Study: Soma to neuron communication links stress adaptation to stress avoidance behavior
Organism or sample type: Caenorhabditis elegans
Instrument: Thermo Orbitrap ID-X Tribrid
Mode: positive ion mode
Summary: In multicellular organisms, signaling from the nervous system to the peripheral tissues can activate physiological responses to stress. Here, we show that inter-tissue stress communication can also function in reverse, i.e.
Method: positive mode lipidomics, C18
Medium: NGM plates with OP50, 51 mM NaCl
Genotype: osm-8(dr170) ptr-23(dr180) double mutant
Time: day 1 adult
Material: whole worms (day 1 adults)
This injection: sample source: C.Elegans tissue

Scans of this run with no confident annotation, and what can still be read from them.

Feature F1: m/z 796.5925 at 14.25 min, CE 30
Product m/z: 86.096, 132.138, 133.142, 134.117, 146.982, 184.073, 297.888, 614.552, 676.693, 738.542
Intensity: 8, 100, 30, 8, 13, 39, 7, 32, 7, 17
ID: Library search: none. No formula scored well. Fragments with one fitting formula: 134.117 C6H16NO2+, 132.138 C7H18NO+, 86.096 C5H12N+.

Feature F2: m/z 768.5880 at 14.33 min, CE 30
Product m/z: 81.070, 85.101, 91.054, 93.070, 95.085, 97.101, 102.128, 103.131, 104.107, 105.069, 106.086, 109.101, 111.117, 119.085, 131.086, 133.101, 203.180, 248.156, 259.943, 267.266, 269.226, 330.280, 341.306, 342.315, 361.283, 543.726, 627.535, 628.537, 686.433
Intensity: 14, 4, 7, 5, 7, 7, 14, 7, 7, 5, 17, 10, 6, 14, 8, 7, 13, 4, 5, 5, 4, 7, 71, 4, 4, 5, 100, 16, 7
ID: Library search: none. No formula scored well. Fragments with one fitting formula: 133.101 C10H13+, 119.085 C9H11+, 111.117 C8H15+, 109.101 C8H13+, 106.086 C4H12NO2+, 102.128 C6H16N+, 97.101 C7H13+, 95.085 C7H11+, 93.070 C7H9+, 91.054 C7H7+, 81.070 C6H9+. The spectrum may be mixed.

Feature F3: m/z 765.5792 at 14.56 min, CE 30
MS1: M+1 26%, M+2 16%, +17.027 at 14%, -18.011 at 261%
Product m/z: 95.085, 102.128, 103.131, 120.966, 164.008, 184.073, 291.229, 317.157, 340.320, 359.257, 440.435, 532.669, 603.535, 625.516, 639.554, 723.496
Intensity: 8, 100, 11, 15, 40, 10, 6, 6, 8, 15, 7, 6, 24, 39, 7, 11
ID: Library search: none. No formula scored well. Fragments with one fitting formula: 102.128 C6H16N+, 95.085 C7H11+.

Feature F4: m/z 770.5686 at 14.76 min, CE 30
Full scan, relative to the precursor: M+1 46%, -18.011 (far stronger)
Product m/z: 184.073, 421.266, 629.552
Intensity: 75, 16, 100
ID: Composition C43H81NO8P+; not identified further.

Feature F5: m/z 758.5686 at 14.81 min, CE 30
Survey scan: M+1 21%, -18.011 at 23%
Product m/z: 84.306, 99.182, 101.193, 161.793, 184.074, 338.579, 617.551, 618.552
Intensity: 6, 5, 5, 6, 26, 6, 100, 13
annotation: -, -, -, -, C5H15NO4P+, -, -, -
ID: Composition C42H81NO8P+; not identified further. Likely class: Glycerophospholipids. Confidence 0.99.

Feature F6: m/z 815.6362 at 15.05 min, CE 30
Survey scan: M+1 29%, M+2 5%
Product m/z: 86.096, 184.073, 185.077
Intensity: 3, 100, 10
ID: Probably PC 38:2, C46H88NO8P, as [M+H]+. What was isolated is the M+1 isotope of that ion. Confidence 0.88.

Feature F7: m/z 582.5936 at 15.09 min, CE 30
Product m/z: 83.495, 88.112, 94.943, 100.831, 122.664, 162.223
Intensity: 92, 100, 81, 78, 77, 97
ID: Tentative composition C36H76N3O2+. A better scan would help confirm this. Much of the strong signal is not assigned to this ion. The spectrum may be mixed.

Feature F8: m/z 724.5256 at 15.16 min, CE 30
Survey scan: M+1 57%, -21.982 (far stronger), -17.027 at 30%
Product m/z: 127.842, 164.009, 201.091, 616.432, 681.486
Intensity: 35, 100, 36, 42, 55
annotation: -, -, C13H13O2+, -, -
ID: Probably PE O-34:2, C39H76NO7P, as [M+Na]+. This ion alone may not settle the call. Confidence 0.90.

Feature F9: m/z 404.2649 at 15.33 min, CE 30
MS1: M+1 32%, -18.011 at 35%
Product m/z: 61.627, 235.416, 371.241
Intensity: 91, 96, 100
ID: Tentative composition C20H38NO7+. This ion alone may not settle the call. Much of the strong signal is not assigned to this ion.

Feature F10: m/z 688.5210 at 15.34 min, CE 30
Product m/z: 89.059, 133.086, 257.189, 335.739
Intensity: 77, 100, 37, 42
annotation: C4H9O2+, C6H13O3+, C18H25O+, -
ID: Tentative composition C34H74NO12+. Confidence 0.68.
Structure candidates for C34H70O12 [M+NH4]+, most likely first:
CCCCCCCCCCCCOCCOCCOCCOCCOCCOCCOCCOCCOCCOCCOCCO: 0.18
CCCCCCCOCCOCCOCCOCCOCCOCCOCCOCCOCCOCCOCCOCCCCC: 0.03
none of these: 0.79

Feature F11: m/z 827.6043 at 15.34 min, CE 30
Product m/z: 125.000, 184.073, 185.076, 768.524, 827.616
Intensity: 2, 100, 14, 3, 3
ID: Tentative composition C44H89KN2O7P+. This ion alone may not settle the call. Confidence 0.67. The spectrum may be mixed.

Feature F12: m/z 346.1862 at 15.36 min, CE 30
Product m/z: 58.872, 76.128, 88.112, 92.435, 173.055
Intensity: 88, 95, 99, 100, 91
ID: Tentative composition C16H28NO7+. This ion alone may not settle the call. Much of the strong signal is not assigned to this ion. The spectrum may be mixed.

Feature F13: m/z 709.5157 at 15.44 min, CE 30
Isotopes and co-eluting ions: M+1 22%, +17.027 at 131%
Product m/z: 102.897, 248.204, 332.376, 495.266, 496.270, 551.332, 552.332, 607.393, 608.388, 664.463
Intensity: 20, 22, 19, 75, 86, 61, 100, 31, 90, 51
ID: Composition C39H75NaO7P+; not identified further. This ion alone may not settle the call. Much of the strong signal is not assigned to this ion.

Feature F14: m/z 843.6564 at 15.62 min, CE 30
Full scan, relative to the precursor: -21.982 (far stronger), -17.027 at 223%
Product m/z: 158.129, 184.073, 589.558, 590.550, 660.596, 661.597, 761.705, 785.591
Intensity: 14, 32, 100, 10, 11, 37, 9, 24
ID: Composition C45H93N2NaO8P+; not identified further. This ion alone may not settle the call.

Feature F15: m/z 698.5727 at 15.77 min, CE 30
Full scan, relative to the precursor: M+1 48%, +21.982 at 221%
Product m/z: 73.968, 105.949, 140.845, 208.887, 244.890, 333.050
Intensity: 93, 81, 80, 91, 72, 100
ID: Likely inorganic or metal-containing ion. Confidence 0.65.
